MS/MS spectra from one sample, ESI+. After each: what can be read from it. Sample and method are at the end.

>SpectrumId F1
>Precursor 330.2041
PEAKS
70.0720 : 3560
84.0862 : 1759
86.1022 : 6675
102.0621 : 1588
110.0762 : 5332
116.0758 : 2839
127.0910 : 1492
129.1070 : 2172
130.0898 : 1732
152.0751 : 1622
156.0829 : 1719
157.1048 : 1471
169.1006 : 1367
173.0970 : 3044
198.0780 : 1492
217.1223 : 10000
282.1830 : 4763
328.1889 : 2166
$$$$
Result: C15H28N3O5+; most likely C15H27N3O5 as [M+H]+. No structure assigned. Much of the strong signal is not assigned to this ion. Retention 151 s.

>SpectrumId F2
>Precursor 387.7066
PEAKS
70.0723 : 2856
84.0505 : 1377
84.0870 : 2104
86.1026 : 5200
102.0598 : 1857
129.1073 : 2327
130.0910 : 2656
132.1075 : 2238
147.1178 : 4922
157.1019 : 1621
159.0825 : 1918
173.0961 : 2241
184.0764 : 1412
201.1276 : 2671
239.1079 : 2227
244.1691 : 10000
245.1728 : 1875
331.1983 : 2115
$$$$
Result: Small ions: 147.1178 C11H15+. Retention 153 s.

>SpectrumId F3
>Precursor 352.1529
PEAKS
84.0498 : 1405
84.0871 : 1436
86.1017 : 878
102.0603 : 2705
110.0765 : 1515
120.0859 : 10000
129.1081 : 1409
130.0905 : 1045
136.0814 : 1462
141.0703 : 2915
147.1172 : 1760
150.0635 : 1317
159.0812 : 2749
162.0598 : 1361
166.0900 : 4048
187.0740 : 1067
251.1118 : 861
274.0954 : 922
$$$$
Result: C16H22N3O6+; most likely C16H21N3O6 as [M+H]+. No structure assigned. Retention 154 s.

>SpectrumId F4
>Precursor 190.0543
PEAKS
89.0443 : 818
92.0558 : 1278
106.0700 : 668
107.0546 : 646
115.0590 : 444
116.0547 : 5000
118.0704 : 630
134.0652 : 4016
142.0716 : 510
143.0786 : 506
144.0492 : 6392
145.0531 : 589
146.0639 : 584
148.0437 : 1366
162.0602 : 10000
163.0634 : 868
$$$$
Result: Likely metal adduct ion. (p = 0.68). Retention 157 s.

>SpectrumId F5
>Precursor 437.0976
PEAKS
162.0597 : 4185
163.0627 : 458
190.0542 : 586
208.0645 : 819
230.0463 : 10000 <C12H8NO4+>
231.0494 : 1195
246.0113 : 436
264.0218 : 956
282.0319 : 2076
$$$$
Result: Ion formula probably C20H18N2NaO8+. (p = 0.87). Retention 159 s.

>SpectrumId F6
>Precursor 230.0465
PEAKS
70.0700 : 977
86.1024 : 1810
116.0549 : 1255 <C5H10NS+ (loss of C2H3NaO4)>
116.0756 : 2103
134.0638 : 1681 <C5H12NOS+ (loss of C2HNaO3)>
143.0777 : 969
144.0485 : 3030 <C6H10NOS+ (loss of CH3NaO3)>
145.0521 : 1484
158.1004 : 1714
162.0601 : 10000 <C6H12NO2S+ (loss of CHNaO2)>
163.0620 : 4690
164.0639 : 901
168.0866 : 1050
192.0377 : 1243
202.0198 : 1054
210.0493 : 1126
220.0325 : 1247
226.0462 : 1179
$$$$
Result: C7H13NNaO4S+; most likely C7H13NO4S as [M+Na]+. No structure assigned. Another ion of the same compound would help confirm this. (p = 0.77). Retention 160 s.

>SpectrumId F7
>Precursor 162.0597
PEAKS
89.0446 : 3713
91.0604 : 460
105.0513 : 443
106.0708 : 828
107.0547 : 1429
116.0546 : 10000 <C5H10NS+ (loss of CH2O2)>
117.0604 : 1080
133.0573 : 707
134.0649 : 3411 <C5H12NOS+ (loss of CO)>
144.0501 : 6436 <C6H10NOS+ (loss of H2O)>
145.0549 : 678
162.0603 : 4482 <C6H12NO2S+ (precursor)>
$$$$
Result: C6H12NO2S+; most likely C6H11NO2S as [M+H]+. No structure assigned. This scan alone may not settle the call. (p = 0.77). Retention 160 s.

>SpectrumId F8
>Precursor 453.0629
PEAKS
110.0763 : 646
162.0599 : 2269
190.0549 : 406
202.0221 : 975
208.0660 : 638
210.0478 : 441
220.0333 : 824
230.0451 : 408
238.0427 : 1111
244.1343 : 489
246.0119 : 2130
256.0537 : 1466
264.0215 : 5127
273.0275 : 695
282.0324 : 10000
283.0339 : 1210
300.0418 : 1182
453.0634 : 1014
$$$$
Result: Tentative formulas, best first: C18H17N2O10S+, score 0.26. Retention 161 s.

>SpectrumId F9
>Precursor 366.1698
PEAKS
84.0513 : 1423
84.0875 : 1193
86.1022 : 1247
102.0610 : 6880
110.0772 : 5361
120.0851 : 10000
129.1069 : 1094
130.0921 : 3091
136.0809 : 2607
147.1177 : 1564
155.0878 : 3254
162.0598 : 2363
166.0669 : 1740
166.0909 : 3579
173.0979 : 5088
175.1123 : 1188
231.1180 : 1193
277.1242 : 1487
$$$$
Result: Ion formula probably C17H24N3O6+. Much of the strong signal is not assigned to this ion. Retention 165 s.

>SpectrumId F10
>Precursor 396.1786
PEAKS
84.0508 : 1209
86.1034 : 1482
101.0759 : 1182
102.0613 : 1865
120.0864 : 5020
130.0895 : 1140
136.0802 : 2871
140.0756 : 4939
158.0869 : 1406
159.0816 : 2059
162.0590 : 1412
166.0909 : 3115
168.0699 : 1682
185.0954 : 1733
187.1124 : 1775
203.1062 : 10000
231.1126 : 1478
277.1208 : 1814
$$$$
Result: C18H26N3O7+; most likely C18H25N3O7 as [M+H]+. No structure assigned. Retention 166 s.

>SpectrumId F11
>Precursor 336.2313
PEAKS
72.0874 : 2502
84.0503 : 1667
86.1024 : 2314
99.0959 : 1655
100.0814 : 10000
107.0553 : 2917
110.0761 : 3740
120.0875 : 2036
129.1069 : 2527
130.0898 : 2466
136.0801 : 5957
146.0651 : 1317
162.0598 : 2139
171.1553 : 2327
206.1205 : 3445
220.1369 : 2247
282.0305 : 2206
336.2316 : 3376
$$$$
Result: Ion formula probably C18H30N3O3+. This scan alone may not settle the call. Much of the strong signal is not assigned to this ion. Retention 167 s.

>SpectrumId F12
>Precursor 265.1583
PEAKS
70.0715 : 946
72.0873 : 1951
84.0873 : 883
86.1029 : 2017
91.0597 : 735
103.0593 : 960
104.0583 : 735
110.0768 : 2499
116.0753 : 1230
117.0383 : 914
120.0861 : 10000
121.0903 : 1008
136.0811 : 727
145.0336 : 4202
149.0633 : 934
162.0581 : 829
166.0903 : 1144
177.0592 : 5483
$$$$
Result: C14H21N2O3+; most likely C14H20N2O3 as [M+H]+. No structure assigned. Much of the strong signal is not assigned to this ion. Retention 168 s.

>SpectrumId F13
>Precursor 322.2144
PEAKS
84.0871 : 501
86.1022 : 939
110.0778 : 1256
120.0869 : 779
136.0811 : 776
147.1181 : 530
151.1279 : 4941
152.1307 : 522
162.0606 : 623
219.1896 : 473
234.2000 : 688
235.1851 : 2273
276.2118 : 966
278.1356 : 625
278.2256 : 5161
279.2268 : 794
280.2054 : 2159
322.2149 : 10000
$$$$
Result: Precursor loses C2H2O to 280.2054, CO2 to 278.2256. Small ions: 147.1181 C11H15+. Retention 168 s.

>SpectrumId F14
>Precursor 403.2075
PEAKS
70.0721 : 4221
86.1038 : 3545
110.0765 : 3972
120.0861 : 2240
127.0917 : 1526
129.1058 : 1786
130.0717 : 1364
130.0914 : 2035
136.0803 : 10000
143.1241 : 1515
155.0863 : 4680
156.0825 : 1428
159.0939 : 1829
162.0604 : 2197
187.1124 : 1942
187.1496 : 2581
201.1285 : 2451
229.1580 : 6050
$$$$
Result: Small ions: 156.0825 C11H10N+. Retention 169 s.

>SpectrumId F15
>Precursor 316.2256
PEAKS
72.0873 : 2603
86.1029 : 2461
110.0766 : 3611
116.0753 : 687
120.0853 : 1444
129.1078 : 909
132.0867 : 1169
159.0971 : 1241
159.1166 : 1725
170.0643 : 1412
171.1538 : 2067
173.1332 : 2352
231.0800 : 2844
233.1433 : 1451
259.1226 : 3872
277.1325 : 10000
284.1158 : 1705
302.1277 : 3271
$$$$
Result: Ion formula probably C15H30N3O4+. This scan alone may not settle the call. Much of the strong signal is not assigned to this ion. Retention 170 s.

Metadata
Sample origin: Mus musculus
Acquired on: impact
Method: LC-MS C18 positive ESI, maXis Impact
Infection phase: post
Latitude and longitude as deposited: 32.84 N, 117.26 W
Material: feces
Health: healthy
Treatment: uninfected control
Time: day 10 post-infection
Extract: 50% methanol
